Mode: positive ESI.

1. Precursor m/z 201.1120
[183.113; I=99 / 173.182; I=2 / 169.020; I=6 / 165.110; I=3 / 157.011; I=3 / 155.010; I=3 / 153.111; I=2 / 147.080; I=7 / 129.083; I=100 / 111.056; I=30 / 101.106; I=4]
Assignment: Best ion formula, uncertain: C10H17O4+. This scan alone may not settle the call. Some main peaks are unassigned, so the spectrum may be mixed. Retention time: 434 s.

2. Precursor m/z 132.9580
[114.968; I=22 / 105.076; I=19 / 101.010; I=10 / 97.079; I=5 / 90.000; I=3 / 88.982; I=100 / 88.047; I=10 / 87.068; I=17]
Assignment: Reads as inorganic or metal-containing ion. Retention time: 434 s.

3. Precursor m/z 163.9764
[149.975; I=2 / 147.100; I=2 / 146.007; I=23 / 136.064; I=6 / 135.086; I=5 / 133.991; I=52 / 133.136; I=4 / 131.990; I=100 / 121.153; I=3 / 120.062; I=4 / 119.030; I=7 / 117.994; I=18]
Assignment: Reads as inorganic or metal-containing ion. This scan alone may not settle the call. Retention time: 434 s.

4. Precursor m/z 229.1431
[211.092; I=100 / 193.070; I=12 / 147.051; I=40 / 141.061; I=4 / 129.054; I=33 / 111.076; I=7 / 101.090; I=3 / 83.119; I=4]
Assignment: Best ion formula, uncertain: C12H21O4+. This scan alone may not settle the call. Some main peaks are unassigned, so the spectrum may be mixed. Retention time: 435 s.

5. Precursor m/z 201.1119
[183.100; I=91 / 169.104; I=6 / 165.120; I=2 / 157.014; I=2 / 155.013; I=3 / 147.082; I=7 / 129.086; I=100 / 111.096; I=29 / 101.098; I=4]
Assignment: Best ion formula, uncertain: C10H17O4+. This scan alone may not settle the call. Some main peaks are unassigned, so the spectrum may be mixed. Retention time: 435 s.

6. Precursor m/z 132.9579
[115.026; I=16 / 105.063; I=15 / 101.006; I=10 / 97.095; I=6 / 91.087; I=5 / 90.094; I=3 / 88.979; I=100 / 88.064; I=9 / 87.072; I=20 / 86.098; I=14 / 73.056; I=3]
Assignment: Reads as inorganic or metal-containing ion. This scan alone may not settle the call. Retention time: 435 s.

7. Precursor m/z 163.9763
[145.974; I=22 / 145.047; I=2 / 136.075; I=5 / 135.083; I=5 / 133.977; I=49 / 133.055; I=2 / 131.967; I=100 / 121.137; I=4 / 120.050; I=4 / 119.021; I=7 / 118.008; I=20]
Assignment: Reads as inorganic or metal-containing ion. This scan alone may not settle the call. Retention time: 435 s.

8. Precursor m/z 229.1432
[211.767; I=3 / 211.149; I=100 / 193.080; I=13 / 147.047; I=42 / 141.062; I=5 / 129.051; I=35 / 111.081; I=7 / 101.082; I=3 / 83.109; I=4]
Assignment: Best ion formula, uncertain: C12H21O4+. This scan alone may not settle the call. Some main peaks are unassigned, so the spectrum may be mixed. Retention time: 436 s.

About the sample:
Sample origin: Homo sapiens
Mass spectrometer: LTQ Orbitrap Velos (Thermo Scientific)
Material: maternal plasma
Dataset: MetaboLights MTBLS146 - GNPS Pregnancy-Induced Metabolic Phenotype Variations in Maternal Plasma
